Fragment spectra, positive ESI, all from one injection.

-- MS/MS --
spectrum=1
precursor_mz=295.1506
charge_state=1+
70.066,630 [C4H8N+]|72.081,114 [C4H10N+]|81.034,118 [C5H5O+]|90.977,192|114.055,218 [C5H8NO2+ (C6H15NO5 lost)]
116.071,999 [C5H10NO2+ (C6H13NO5 lost)]|128.071,155 [C6H10NO2+ (C5H13NO5 lost)]|138.018,113 [C6H4NO3+ (C5H19NO4 lost)]|144.018,110|144.066,125 [C6H10NO3+ (C5H13NO4 lost)]
162.076,153 [C6H12NO4+ (C5H11NO3 lost)]|193.947,126|203.932,124|211.109,114 [C10H15N2O3+ (CH8O4 lost)]|221.943,228
231.926,413|242.102,232 [C11H16NO5+ (2 H2O + NH3 lost)]|242.961,167|243.963,89|244.958,133
249.937,879|259.129,692 [C11H19N2O5+ (2 H2O lost)]|260.111,255|270.954,420|271.956,180
272.951,411|277.139,289 [C11H21N2O6+ (H2O lost)]|295.150,675 [precursor]
Interpretation: Best ion formula, uncertain: C11H23N2O7+. This spectrum alone may not be enough to confirm it. Elutes at 0.2 min.

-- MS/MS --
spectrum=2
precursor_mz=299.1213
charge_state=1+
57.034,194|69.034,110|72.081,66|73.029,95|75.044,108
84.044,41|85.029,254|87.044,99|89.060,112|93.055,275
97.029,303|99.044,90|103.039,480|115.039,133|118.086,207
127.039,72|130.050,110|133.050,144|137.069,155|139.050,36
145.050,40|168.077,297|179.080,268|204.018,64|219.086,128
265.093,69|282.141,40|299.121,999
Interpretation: Mass differences fit C6H10O5 to 137.069. Fragments with one fitting formula: 130.050 C5H8NO3+, 118.086 C5H12NO2+, 115.039 C5H7O3+, 103.039 C4H7O3+, 93.055 C3H9O3+, 89.060 C4H9O2+, 87.044 C4H7O2+, 85.029 C4H5O2+, 84.044 C4H6NO+, 75.044 C3H7O2+, 73.029 C3H5O2+, 72.081 C4H10N+, 57.034 C3H5O+. Candidate ion formulas, none certain: C11H20N2NaO6+ (100% of fragment height). Elutes at 0.3 min.

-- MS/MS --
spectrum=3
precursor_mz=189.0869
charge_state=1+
56.965,14|70.065,19|72.081,27|84.045,296 [C4H6NO+ (C3H7NO3 lost)]|84.081,52 [C5H10N+ (C2H3NO4 lost)]
98.060,18|102.055,140 [C4H8NO2+ (C3H5NO2 lost)]|102.091,32|114.055,18|116.071,13
118.086,12|121.028,21|126.055,12|126.091,29|129.066,14
130.050,999 [C5H8NO3+ (C2H5NO lost)]|130.086,86 [C6H12NO2+ (CHNO2 lost)]|131.053,21|142.050,31|142.123,124
144.031,13|144.066,26|144.102,69|147.077,17|148.061,100 [C5H10NO4+ (C2H3N lost)]
158.013,12|172.061,45 [C7H10NO4+ (NH3 lost)]|172.097,24
Interpretation: Likely Aceglutamide, CC(=O)NC(CCC(N)=O)C(=O)O (C7H12N2O4, [M+H]+). Elutes at 0.4 min.
Structure candidates for C7H12N2O4 [M+H]+, most likely first: Aceglutamide, CC(=O)NC(CCC(N)=O)C(=O)O 0.75 | other 0.25

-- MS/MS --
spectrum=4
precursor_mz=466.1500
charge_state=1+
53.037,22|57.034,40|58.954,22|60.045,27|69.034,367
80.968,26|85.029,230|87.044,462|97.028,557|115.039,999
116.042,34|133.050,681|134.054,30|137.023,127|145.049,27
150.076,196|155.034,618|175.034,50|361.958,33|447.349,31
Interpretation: Fragments with one fitting formula: 115.039 C5H7O3+, 87.044 C4H7O2+, 85.029 C4H5O2+. Candidate ion formulas, none certain: C25H24NO8+ (84% of fragment height). Elutes at 1.0 min.

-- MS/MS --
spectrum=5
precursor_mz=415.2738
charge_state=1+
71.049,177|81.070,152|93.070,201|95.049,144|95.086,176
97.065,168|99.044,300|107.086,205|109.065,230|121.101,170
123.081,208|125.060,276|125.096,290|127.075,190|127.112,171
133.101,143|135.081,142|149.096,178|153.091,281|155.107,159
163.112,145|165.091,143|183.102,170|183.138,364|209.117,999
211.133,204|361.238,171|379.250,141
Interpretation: Fragments with one fitting formula: 133.101 C10H13+, 107.086 C8H11+, 95.086 C7H11+, 93.070 C7H9+, 81.070 C6H9+. Elutes at 2.6 min.

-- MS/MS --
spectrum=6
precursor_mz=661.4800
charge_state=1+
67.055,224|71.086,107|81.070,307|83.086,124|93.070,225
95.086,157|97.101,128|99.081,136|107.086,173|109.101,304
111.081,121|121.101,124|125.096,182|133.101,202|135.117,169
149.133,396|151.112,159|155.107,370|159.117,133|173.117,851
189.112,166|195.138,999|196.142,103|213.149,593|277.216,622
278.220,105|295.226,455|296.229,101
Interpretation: Fragments with one fitting formula: 159.117 C12H15+, 149.133 C11H17+, 135.117 C10H15+, 133.101 C10H13+, 109.101 C8H13+, 107.086 C8H11+, 97.101 C7H13+, 95.086 C7H11+, 93.070 C7H9+, 83.086 C6H11+, 81.070 C6H9+, 71.086 C5H11+, 67.055 C5H7+. Candidate ion formulas, none certain: C36H70O8P+ (100% of fragment height); C43H65O5+ (100% of fragment height). Elutes at 3.0 min.

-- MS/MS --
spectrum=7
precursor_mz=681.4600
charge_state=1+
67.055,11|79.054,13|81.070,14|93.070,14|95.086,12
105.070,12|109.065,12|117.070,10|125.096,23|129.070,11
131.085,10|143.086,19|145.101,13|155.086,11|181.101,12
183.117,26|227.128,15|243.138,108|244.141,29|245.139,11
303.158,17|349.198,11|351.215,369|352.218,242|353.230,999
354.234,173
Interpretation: Candidate ion formulas, none certain: C38H65O10+ (96% of fragment height). Elutes at 3.2 min.

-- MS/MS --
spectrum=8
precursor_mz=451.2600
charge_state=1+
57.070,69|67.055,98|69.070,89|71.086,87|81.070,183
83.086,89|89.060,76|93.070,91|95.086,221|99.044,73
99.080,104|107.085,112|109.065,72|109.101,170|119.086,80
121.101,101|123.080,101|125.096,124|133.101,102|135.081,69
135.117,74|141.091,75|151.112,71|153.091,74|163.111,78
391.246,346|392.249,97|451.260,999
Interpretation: Fragments with one fitting formula: 135.117 C10H15+, 133.101 C10H13+, 119.086 C9H11+, 109.101 C8H13+, 107.085 C8H11+, 95.086 C7H11+, 93.070 C7H9+, 89.060 C4H9O2+, 83.086 C6H11+, 81.070 C6H9+, 71.086 C5H11+, 69.070 C5H9+, 67.055 C5H7+, 57.070 C4H9+. Candidate ion formulas, none certain: C25H40O5P+ (100% of fragment height). Elutes at 4.0 min.

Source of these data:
Organism or sample type: Homo sapiens
Mass spectrometer: Q Exactive
Method: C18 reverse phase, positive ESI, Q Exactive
Material: arm skin swab
Extract: ethanol-water (9:1)
MassIVE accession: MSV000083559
